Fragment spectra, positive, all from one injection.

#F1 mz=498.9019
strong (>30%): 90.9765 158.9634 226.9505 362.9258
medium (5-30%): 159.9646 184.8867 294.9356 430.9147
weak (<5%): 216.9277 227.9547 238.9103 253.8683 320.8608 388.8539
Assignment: Likely inorganic or metal-containing ion. Confidence 0.80. tR 14.7 min.

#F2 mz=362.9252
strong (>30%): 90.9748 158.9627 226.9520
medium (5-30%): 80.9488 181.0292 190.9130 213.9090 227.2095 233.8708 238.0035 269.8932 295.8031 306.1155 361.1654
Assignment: Likely inorganic or metal-containing ion. Confidence 0.80. tR 14.7 min.

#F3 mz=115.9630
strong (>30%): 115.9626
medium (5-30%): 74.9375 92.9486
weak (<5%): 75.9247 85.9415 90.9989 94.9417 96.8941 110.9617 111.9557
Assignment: Likely inorganic or metal-containing ion. Confidence 0.80. tR 14.7 min.

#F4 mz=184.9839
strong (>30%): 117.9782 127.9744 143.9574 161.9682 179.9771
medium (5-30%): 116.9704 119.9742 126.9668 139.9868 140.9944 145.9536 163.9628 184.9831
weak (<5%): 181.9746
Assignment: Likely inorganic or metal-containing ion. Confidence 0.80. tR 14.7 min.

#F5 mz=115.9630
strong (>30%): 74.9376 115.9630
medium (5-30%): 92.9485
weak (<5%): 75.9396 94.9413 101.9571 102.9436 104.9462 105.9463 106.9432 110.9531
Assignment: Likely inorganic or metal-containing ion. Confidence 0.80. tR 14.7 min.

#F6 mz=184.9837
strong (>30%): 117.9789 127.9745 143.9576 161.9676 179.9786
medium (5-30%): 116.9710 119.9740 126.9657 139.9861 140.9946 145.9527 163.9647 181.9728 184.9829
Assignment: Likely inorganic or metal-containing ion. Confidence 0.80. tR 14.7 min.

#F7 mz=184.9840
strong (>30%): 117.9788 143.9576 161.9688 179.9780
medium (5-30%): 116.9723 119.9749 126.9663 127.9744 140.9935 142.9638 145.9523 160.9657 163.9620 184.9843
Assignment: Likely inorganic or metal-containing ion. Confidence 0.80. tR 14.7 min.

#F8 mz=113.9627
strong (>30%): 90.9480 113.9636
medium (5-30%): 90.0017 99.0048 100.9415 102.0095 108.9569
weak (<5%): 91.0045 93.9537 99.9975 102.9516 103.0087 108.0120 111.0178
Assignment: Likely inorganic or metal-containing ion. Confidence 0.80. tR 14.7 min.

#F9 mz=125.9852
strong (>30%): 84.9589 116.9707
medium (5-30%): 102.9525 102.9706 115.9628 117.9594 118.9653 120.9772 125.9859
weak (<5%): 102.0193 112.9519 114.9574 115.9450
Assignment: Likely inorganic or metal-containing ion. Confidence 0.80. tR 14.7 min.

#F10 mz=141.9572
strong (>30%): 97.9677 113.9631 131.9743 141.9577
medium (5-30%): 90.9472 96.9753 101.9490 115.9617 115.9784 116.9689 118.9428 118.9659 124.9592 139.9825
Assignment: Likely inorganic or metal-containing ion. Confidence 0.80. tR 14.7 min.

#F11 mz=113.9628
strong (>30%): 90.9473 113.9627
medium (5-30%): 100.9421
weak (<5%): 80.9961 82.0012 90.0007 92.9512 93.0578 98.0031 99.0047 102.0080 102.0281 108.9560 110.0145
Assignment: Likely inorganic or metal-containing ion. Confidence 0.80. tR 14.8 min.

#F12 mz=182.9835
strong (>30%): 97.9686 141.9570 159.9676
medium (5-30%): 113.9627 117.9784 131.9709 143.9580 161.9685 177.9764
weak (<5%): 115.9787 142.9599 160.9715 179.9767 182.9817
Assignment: Likely inorganic or metal-containing ion. Confidence 0.80. tR 14.8 min.

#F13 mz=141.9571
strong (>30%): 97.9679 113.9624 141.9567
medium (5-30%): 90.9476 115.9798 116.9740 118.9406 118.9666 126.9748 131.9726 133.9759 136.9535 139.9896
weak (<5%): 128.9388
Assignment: Likely inorganic or metal-containing ion. Confidence 0.80. tR 14.8 min.

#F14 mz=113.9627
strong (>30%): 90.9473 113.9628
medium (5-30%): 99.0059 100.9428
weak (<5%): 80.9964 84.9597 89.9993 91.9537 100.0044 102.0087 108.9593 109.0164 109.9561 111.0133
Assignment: Likely inorganic or metal-containing ion. Confidence 0.80. tR 14.8 min.

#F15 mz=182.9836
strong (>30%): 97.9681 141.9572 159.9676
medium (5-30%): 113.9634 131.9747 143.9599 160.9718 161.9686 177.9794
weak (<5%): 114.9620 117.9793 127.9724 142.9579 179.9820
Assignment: Likely inorganic or metal-containing ion. Confidence 0.80. tR 14.8 min.

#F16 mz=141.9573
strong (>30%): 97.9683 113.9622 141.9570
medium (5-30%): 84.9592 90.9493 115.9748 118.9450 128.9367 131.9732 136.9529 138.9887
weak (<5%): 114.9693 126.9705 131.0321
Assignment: Likely inorganic or metal-containing ion. Confidence 0.80. tR 14.8 min.

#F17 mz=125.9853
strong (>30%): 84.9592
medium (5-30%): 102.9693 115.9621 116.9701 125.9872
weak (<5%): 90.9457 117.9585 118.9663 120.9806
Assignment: Likely inorganic or metal-containing ion. Confidence 0.80. tR 14.8 min.

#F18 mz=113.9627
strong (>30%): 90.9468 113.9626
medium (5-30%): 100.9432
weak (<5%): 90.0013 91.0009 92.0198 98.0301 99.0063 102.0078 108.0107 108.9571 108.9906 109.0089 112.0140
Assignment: Likely inorganic or metal-containing ion. Confidence 0.80. tR 14.8 min.

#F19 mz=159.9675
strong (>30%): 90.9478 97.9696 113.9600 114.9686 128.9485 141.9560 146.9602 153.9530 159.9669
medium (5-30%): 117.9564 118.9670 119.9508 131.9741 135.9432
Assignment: Likely inorganic or metal-containing ion. Confidence 0.80. tR 14.8 min.

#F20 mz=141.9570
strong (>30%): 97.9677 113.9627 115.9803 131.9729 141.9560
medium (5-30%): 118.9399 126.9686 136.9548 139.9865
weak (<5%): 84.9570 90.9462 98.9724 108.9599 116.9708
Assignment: Likely inorganic or metal-containing ion. Confidence 0.80. tR 14.8 min.

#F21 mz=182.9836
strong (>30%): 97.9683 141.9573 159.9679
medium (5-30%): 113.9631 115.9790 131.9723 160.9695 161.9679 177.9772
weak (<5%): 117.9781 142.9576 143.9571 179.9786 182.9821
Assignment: Likely inorganic or metal-containing ion. Confidence 0.80. tR 14.8 min.

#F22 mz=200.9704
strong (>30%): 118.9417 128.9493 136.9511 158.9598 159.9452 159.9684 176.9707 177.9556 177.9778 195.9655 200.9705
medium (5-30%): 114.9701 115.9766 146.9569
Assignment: Likely inorganic or metal-containing ion. Confidence 0.80. tR 14.8 min.

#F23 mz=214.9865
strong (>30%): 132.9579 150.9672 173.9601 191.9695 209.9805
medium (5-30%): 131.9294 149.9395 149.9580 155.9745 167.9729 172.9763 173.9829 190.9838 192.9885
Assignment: Likely inorganic or metal-containing ion. Confidence 0.80. tR 14.8 min.

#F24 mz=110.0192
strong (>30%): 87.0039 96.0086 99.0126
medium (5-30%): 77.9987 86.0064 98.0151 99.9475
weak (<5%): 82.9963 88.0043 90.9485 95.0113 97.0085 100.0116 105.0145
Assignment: Likely magnesium adduct ion: MgC2H7O2Na+. Confidence 0.81. tR 14.8 min.

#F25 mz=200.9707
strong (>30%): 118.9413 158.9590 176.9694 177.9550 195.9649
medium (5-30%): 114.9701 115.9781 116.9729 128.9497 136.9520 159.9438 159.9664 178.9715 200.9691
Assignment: Likely inorganic or metal-containing ion. Confidence 0.80. tR 14.8 min.

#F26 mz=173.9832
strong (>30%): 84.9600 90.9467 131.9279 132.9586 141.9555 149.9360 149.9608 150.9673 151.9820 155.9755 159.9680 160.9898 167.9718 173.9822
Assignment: Likely inorganic or metal-containing ion. This scan alone may not settle the call. Confidence 0.78. tR 14.9 min.

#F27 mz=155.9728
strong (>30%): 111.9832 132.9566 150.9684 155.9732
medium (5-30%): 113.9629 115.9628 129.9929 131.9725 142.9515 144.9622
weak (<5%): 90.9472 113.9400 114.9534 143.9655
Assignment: Likely inorganic or metal-containing ion. Confidence 0.80. tR 14.9 min.

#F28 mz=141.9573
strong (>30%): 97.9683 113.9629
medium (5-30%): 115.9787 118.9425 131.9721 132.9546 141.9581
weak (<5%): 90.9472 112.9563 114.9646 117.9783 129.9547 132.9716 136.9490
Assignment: Likely inorganic or metal-containing ion. Confidence 0.80. tR 14.9 min.

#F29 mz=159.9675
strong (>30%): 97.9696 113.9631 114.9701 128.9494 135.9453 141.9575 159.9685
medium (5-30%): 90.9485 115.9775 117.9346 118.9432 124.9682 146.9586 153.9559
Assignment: Likely inorganic or metal-containing ion. Confidence 0.80. tR 14.9 min.

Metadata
Sample origin: Mus musculus
Acquired on: maXis
Study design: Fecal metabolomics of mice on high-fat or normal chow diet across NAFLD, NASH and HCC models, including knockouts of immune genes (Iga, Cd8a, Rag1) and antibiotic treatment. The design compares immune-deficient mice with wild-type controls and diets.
Sample: extract: ethanol-water (9:1); treatment: normal chow diet; method: reverse phase C18, ESI positive, maXis Impact HD; time: 6 months; strain: C57Bl/6; material: feces; genotype: wild type; antibiotics: none
Data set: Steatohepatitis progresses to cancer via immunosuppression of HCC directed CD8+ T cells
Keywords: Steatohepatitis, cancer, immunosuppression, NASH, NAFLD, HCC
